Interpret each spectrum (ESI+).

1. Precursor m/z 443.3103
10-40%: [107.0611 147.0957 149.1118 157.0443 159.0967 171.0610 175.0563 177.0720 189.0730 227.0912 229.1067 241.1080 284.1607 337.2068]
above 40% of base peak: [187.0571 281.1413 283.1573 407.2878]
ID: Neutral losses: 2 H2O to 407.2878. Retention 363 s.

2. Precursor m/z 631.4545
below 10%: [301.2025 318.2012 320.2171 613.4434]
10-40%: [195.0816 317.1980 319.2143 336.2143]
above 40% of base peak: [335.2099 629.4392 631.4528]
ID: Ion formula probably C36H64NaO7+. Retention 364 s.

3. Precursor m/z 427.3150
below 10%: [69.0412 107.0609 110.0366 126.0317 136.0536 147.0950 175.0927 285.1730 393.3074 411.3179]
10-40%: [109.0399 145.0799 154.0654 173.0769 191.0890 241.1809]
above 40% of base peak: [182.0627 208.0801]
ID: Fragments with one fitting formula: 109.0399 C5H5N2O+. Retention 364 s.

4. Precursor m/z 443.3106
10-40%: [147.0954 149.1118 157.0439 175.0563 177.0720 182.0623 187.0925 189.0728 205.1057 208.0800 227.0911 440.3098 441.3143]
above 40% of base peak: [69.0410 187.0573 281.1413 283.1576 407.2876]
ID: Neutral losses: 2 H2O to 407.2876. Retention 365 s.

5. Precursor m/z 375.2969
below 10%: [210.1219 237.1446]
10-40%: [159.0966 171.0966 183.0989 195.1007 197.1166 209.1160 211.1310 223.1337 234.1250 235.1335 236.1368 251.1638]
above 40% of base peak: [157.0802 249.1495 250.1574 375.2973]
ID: Unassigned. Retention 367 s.

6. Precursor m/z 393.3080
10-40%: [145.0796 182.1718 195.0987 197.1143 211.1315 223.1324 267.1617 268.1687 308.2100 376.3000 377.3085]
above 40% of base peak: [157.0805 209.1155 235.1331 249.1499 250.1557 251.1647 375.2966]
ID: Neutral losses: H2O to 375.2966. Retention 367 s.

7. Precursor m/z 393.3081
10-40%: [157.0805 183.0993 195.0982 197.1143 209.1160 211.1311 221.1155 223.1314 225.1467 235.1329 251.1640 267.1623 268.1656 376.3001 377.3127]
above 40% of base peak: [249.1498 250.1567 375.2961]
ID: Neutral losses: H2O to 375.2961. Retention 369 s.

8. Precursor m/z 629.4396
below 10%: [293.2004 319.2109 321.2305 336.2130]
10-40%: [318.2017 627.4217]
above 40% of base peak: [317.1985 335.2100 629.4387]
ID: Unassigned. Retention 370 s.

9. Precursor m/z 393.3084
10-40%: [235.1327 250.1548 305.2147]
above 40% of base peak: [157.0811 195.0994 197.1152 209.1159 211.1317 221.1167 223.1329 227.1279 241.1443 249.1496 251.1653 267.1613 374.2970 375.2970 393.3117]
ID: Neutral losses: H2O to 375.2970. Retention 371 s.

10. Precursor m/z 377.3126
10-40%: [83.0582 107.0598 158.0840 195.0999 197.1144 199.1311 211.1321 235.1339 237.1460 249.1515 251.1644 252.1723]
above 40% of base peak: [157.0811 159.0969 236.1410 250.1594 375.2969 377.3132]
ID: Fragments with one fitting formula: 107.0598 C6H7N2+. Retention 372 s.

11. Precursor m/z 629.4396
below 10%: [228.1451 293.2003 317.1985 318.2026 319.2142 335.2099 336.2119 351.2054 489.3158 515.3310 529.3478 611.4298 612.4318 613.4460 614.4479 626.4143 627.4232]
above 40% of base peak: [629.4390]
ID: Neutral losses: H2O to 611.4298. Retention 373 s.

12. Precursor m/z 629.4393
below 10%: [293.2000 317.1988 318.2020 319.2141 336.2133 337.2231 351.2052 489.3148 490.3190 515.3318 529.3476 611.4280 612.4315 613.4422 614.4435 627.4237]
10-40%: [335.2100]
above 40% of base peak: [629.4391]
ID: Neutral losses: H2O to 611.4280. Formula candidates: C33H61N2O9+ 0.52. The first would be C33H60N2O9 as [M+H]+. Under C33H61N2O9+: assigned ions: 611.4280 C33H59N2O8+, 529.3476 C27H49N2O8+, 515.3318 C26H47N2O8+, 489.3148 C24H45N2O8+, 337.2231 C16H33O7+, 335.2100 C22H27N2O+. Retention 374 s.

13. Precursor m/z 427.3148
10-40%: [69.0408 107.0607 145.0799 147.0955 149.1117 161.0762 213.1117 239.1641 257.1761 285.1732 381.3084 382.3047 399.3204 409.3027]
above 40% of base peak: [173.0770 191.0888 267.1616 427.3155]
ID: Neutral losses: H2O to 409.3027, CO to 399.3204, CH2O2 to 381.3084. Fragments with one fitting formula: 107.0607 C6H7N2+. Retention 376 s.

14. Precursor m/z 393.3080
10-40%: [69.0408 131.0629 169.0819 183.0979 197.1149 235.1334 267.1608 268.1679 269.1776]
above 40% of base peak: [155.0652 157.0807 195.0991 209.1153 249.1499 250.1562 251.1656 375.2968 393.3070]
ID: Neutral losses: H2O to 375.2968. Retention 377 s.

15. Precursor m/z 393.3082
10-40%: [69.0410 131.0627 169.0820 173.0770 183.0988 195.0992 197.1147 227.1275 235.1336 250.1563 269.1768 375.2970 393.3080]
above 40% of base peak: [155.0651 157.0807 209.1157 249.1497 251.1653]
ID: Neutral losses: H2O to 375.2970. Retention 379 s.

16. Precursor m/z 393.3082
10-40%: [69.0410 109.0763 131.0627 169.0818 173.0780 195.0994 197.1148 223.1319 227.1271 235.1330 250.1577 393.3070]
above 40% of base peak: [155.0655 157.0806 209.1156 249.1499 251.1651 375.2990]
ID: Fragments with one fitting formula: 109.0763 C6H9N2+. Retention 380 s.

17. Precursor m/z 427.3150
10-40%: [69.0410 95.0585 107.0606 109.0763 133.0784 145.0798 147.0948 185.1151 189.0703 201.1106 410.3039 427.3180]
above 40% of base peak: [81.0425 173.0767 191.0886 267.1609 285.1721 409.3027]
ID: Neutral losses: H2O to 409.3027. Fragments with one fitting formula: 109.0763 C6H9N2+, 107.0606 C6H7N2+. Retention 384 s.

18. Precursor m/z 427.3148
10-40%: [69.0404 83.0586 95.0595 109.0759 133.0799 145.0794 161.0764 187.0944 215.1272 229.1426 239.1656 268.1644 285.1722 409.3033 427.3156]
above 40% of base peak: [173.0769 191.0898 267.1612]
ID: Neutral losses: H2O to 409.3033. Fragments with one fitting formula: 109.0759 C6H9N2+, 95.0595 C5H7N2+. Retention 386 s.

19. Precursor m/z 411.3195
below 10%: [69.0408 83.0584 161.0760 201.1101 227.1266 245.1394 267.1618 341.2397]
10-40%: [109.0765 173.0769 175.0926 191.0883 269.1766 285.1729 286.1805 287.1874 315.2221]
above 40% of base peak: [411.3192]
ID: Fragments with one fitting formula: 109.0765 C6H9N2+. Retention 387 s.

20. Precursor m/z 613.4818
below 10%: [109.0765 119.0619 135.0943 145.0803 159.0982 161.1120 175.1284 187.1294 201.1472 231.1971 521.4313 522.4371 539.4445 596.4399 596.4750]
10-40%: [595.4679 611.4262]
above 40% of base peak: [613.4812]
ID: Neutral losses: H2O to 595.4679. Fragments with one fitting formula: 109.0765 C6H9N2+. Retention 388 s.

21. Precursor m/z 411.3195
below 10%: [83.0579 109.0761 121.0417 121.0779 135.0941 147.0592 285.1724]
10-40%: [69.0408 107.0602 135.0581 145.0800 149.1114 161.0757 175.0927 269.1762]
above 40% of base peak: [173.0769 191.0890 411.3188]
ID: Fragments with one fitting formula: 109.0761 C6H9N2+, 107.0602 C6H7N2+. Retention 389 s.

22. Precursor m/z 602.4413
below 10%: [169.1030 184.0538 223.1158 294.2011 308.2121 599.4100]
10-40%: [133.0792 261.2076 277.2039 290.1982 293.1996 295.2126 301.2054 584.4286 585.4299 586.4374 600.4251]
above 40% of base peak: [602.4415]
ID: Composition C34H61NNaO6+; not identified further. This scan alone may not settle the call. Retention 390 s.

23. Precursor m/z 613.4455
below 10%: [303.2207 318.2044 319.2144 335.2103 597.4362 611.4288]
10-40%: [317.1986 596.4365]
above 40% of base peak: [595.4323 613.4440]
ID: Ion formula probably C38H61O6+. This scan alone may not settle the call. Retention 391 s.

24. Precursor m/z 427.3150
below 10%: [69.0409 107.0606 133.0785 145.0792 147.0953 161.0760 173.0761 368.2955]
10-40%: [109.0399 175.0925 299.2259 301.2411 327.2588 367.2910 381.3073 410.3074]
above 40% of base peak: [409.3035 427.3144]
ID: Neutral losses: H2O to 409.3035, CH2O2 to 381.3073. Fragments with one fitting formula: 109.0399 C5H5N2O+, 107.0606 C6H7N2+. Retention 394 s.

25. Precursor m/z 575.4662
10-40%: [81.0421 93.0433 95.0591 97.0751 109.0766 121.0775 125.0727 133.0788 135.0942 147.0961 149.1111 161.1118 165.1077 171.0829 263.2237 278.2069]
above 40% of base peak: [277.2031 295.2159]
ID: Fragments with one fitting formula: 109.0766 C6H9N2+. Retention 395 s.

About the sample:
Species: Ramariopsis kunzei
MS platform: impact HD
Extract: methanol
Material: mushroom fruiting body tissue
Setting: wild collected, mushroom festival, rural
Data set: Mount Pisgah Mushrooms 2019 Samples
Tags: Mushrooms, Mount Pisgah
